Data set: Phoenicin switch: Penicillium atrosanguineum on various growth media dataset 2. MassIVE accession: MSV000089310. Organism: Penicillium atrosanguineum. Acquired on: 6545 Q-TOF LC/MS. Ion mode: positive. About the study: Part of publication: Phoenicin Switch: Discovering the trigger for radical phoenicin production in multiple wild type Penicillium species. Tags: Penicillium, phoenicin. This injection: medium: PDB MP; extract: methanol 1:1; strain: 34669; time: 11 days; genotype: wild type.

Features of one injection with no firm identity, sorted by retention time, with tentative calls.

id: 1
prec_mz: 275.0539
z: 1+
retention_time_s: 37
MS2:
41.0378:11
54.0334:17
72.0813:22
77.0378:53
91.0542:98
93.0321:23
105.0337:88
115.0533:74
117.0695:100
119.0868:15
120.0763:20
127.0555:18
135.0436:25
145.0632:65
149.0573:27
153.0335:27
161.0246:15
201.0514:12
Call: Mass differences fit C2H2O3 to 201.0514. Ion formula probably C14H11O6+. Estimated probability 0.69.

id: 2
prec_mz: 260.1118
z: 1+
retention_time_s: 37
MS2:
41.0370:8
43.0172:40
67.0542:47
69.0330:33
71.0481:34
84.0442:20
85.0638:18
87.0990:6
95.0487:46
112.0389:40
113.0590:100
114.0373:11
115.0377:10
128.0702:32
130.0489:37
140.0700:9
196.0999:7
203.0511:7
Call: Mass differences fit C5H8O4 to 128.0702. Peaks explained: 113.0590 C6H9O2+, 95.0487 C6H7O+, 67.0542 C5H7+, 43.0172 C2H3O+. Ion formula probably C11H18NO6+. Estimated probability 0.73.

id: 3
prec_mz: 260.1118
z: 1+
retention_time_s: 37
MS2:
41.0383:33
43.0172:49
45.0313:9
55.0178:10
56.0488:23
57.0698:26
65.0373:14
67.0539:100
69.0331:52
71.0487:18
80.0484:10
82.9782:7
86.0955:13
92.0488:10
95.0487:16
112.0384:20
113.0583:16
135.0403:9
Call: Ion formula probably C11H18NO6+. Estimated probability 0.66.

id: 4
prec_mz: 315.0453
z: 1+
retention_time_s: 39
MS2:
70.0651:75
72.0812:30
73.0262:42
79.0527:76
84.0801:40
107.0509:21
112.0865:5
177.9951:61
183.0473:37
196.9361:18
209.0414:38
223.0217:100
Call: Low-mass fragments fit 84.0801 C5H10N+, 72.0812 C4H10N+, 70.0651 C4H8N+.

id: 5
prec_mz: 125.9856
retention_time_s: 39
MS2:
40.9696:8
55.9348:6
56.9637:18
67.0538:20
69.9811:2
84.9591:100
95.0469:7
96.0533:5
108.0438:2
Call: Reads as inorganic or metal-containing ion. This scan alone may not settle the call. Estimated probability 0.77.

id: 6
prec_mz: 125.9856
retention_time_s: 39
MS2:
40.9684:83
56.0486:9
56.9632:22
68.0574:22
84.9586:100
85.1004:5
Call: Reads as inorganic or metal-containing ion. Estimated probability 0.80.

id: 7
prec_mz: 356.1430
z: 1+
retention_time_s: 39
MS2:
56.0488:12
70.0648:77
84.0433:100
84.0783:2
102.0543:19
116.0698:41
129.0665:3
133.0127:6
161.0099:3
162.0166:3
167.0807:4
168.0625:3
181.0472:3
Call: Ion formula probably C15H22N3O7+. Estimated probability 0.51.
Possible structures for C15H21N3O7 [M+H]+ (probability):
- O=C(O)CCC(NC(=O)C1CCC(=O)N1)C(=O)N1CCCC1C(=O)O (in silico): 0.13
- something else: 0.87

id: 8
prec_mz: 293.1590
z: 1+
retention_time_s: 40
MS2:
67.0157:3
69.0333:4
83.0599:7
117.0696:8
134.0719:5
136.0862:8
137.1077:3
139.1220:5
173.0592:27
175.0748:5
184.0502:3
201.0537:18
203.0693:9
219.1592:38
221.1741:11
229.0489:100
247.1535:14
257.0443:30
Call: Mass differences fit CH2O2 to 247.1535, C2H2O3 to 219.1592.
